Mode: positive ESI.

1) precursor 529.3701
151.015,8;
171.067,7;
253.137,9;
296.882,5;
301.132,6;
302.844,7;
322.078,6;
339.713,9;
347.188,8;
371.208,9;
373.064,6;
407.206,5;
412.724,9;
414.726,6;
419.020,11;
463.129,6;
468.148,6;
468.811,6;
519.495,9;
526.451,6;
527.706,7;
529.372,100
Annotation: Composition C27H54NaO8+; not identified further. This ion alone may not settle the call. Observed at 441 s.

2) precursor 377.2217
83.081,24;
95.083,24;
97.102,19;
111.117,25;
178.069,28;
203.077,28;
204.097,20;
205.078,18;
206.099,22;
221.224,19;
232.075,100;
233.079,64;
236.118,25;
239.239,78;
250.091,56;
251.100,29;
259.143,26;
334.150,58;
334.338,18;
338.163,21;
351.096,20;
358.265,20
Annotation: Fragments with one fitting formula: 111.117 C8H15+, 97.102 C7H13+. No confident formula. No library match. Observed at 442 s.

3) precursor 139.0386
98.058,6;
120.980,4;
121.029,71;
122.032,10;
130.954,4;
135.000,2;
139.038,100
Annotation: Tentatively Salicylic acid, O=C(O)c1ccccc1O (C7H6O3, [M+H]+). A better scan would help confirm this. (p = 0.52). Observed at 449 s.
Ranked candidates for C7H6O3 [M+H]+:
- Salicylic acid, O=C(O)c1ccccc1O 0.52
- 4-oxocyclohexa-1,5-diene-1-carboxylic acid, O=C1C=CC(C(=O)O)=CC1 0.03
- not listed 0.45
Assigned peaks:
- 121.029: C7H5O2+
- 139.038: precursor

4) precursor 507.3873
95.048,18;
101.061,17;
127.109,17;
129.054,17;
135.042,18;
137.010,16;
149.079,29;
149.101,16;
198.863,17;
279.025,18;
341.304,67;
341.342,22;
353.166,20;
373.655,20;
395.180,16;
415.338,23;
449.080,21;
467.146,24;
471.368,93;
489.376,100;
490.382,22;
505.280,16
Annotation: [M+H]+ of C27H54O8; probably CCCCCCCCCCCCCCCCCC(=O)OCC(O)COCC(O)COCC(O)CO or a near isomer. Some main peaks are unassigned, so the spectrum may be mixed. Observed at 449 s.

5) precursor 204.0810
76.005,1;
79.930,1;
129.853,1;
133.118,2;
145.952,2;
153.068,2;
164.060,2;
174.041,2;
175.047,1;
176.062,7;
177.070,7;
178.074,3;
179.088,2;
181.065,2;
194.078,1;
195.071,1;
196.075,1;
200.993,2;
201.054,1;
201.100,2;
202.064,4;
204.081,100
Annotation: Best ion formula, uncertain: C15H10N+. Observed at 455 s.

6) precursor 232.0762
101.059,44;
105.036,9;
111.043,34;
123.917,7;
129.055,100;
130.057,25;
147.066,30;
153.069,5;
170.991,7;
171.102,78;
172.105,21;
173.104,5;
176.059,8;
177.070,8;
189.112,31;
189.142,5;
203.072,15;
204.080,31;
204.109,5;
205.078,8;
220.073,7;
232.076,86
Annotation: Best ion formula, uncertain: C16H10NO+. This spectrum alone may not be enough to confirm it. Some main peaks are unassigned, so the spectrum may be mixed. Observed at 456 s.

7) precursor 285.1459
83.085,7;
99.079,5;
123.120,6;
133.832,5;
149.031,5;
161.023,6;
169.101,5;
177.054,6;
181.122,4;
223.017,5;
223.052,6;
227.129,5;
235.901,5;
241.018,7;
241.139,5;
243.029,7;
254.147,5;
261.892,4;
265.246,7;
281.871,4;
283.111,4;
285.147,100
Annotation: Ion C16H22NaO3+, likely [M+Na]+ of C16H22O3; structure open. Observed at 461 s.

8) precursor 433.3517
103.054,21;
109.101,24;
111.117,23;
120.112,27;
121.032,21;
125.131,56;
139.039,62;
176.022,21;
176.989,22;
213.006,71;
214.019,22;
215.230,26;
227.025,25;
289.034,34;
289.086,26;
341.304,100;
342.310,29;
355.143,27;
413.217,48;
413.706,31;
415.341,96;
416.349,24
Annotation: Best ion formula, uncertain: C24H49O6+. A better scan would help confirm this. Some main peaks are unassigned, so the spectrum may be mixed. Observed at 462 s.

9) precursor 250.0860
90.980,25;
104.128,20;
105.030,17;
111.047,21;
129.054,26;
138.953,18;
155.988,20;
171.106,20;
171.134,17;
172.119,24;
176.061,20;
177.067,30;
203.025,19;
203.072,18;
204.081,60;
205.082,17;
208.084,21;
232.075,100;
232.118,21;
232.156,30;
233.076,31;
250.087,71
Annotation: Ion C16H12NO2+, likely [M+H]+ of C16H11NO2; structure open. Some main peaks are unassigned, so the spectrum may be mixed. Observed at 464 s.

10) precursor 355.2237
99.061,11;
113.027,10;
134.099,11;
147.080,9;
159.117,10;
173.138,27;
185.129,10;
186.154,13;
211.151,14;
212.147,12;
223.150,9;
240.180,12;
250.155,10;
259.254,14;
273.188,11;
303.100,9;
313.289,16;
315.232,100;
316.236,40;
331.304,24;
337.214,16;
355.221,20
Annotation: Mass differences fit H2O to 337.214. Fragments with one fitting formula: 173.138 C7H17N4O+, 159.117 C12H15+. No confident formula. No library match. Observed at 470 s.

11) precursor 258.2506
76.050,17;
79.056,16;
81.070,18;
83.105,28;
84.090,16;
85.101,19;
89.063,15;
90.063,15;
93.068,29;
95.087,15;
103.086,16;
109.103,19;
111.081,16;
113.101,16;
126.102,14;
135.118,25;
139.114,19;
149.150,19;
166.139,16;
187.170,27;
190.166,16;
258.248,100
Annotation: Best ion formula, uncertain: C16H33O2+. The selected precursor is its M+1 isotope peak. Observed at 475 s.

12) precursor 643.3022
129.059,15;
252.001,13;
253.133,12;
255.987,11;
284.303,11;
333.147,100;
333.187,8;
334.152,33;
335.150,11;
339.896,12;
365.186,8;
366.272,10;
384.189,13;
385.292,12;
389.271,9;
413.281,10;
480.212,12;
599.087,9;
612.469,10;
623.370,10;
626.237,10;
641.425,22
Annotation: Composition C40H44NaO6+; not identified further. This ion alone may not settle the call. Observed at 476 s.

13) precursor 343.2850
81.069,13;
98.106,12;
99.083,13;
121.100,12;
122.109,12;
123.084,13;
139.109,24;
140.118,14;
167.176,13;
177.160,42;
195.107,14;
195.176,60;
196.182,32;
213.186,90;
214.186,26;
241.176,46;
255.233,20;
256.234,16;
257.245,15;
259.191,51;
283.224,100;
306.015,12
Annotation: Best ion formula, uncertain: C20H39O4+. (p = 0.62). Observed at 482 s.
Assigned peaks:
- 81.069: C6H9+
- 121.100: C9H13+
- 195.176: C13H23O+
- 213.186: C13H25O2+
- 255.233: C16H31O2+
- 257.245: C16H33O2+
- 259.191: C14H27O4+
- 283.224: C17H31O3+

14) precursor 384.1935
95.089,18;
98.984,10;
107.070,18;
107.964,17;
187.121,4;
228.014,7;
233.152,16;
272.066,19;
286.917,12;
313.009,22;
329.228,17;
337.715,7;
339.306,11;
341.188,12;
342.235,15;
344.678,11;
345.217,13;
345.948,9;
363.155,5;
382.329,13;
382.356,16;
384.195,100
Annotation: Composition C24H27NNaO2+; not identified further. This ion alone may not settle the call. Observed at 485 s.

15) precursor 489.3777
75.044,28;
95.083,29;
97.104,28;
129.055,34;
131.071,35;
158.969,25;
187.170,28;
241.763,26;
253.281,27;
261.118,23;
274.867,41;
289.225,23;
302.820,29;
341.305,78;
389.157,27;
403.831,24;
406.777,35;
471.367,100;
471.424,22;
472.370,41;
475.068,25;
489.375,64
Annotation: Mass differences fit H2O to 471.367. Fragments with one fitting formula: 75.044 C3H7O2+. No confident formula. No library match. Observed at 485 s.

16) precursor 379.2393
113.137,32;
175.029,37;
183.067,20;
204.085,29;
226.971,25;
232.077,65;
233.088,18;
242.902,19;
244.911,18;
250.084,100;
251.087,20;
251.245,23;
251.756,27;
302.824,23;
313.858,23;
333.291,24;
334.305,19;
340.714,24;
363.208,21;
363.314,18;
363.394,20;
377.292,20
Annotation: Best ion formula, uncertain: C24H31N2O2+. Some main peaks are unassigned, so the spectrum may be mixed. Observed at 488 s.

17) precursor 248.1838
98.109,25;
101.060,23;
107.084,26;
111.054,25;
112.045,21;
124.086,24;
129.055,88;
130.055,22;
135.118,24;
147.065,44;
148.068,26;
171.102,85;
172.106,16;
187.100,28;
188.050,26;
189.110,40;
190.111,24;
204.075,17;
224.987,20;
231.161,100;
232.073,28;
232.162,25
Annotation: Composition C12H26NO4+; not identified further. A better scan would help confirm this. Observed at 494 s.

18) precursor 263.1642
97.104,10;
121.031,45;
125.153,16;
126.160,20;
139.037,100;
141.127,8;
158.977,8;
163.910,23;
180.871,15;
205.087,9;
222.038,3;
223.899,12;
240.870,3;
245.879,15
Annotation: Best ion formula, uncertain: C16H23O3+. Some main peaks are unassigned, so the spectrum may be mixed. Observed at 497 s.

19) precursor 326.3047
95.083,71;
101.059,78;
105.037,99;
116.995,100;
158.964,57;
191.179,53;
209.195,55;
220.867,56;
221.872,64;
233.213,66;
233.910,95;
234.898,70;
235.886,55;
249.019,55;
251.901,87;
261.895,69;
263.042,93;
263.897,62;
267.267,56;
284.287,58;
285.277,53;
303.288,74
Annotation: Best ion formula, uncertain: C20H40NO2+. Some main peaks are unassigned, so the spectrum may be mixed. Observed at 512 s.

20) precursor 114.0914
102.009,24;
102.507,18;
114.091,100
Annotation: Best ion formula, uncertain: C6H12NO+. May be an in-source fragment. Observed at 518 s.

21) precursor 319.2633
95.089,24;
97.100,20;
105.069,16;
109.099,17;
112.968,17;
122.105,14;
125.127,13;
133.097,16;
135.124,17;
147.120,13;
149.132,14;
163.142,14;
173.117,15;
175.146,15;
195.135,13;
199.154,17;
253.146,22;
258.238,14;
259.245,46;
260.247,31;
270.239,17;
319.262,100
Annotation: Best ion formula, uncertain: C21H35O2+. Some main peaks are unassigned, so the spectrum may be mixed. Observed at 521 s.

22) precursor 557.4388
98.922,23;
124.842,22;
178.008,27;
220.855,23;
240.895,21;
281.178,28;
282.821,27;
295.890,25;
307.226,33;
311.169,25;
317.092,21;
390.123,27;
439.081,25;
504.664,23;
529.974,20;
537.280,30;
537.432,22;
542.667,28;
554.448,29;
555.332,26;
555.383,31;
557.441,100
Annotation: Best ion formula, uncertain: C30H62NaO7+. This ion alone may not settle the call. Some main peaks are unassigned, so the spectrum may be mixed. Observed at 535 s.

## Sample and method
Species named by the depositors: Homo sapiens
Mass spectrometer: maXis
Study design: Personal beauty products brought in by volunteers were analysed by LC-MS/MS to catalogue ingredients that later appear on skin. The products were sampled before the study (T0) and when volunteers returned to their normal routine (weeks 7-9). Each run is one product from one volunteer.
Material: personal beauty product
Method: UPLC-Q-TOF maXis positive mode
Study: Personal Beauty products used during T0 and T7-T9
Accession: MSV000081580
